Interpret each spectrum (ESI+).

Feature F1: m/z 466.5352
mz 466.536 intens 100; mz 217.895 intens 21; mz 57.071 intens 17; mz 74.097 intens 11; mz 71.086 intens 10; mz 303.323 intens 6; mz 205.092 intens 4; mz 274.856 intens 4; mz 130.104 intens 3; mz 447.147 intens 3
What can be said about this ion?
Ion formula C32H68N+; adduct and structure open. This scan alone may not settle the call. tR 408 s.

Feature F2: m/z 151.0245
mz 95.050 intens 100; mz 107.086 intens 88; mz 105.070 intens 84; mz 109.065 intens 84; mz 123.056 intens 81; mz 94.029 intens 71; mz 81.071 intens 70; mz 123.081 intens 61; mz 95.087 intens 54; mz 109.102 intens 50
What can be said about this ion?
Unassigned. tR 533 s.

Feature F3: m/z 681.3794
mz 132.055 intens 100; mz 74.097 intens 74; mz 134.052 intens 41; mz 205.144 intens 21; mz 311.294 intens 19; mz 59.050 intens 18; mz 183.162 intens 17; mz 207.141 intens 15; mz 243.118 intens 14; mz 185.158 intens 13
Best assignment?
Low-mass fragments fit 74.097 C4H12N+. tR 349 s.

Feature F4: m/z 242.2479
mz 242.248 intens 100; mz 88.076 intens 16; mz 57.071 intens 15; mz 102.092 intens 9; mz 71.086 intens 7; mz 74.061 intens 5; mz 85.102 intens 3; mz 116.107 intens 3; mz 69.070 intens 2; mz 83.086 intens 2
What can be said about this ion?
Tentatively Pentadecanamide, CCCCCCCCCCCCCCC(N)=O or a related isomer (C15H31NO, [M+H]+). Likely class: Fatty Acyls. Confidence 0.53. tR 324 s.
Possible structures for C15H31NO [M+H]+ (probability): Pentadecanamide, CCCCCCCCCCCCCCC(N)=O (29%); not listed (71%)
Peak assignments: m/z 57.071 C4H9+; m/z 69.070 C5H9+; m/z 71.086 C5H11+; m/z 74.061 C3H8NO+; m/z 83.086 C6H11+; m/z 85.102 C6H13+; m/z 88.076 C4H10NO+; m/z 102.092 C5H12NO+; m/z 116.107 C6H14NO+; m/z 242.248 C15H32NO+ (precursor)

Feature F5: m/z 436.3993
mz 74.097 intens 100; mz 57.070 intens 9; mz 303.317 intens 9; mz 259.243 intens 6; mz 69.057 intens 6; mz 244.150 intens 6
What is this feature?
Low-mass fragments fit 74.097 C4H12N+, 57.070 C4H9+. tR 376 s.

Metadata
Sample origin: Bacillus subtilis
Treatment: sulfamethoxazole
Title: ChemProp2-Xenobiotic Metabolism
Keywords: xenobiotic, sulfamethoxazole, sulfadimethoxine, asulam
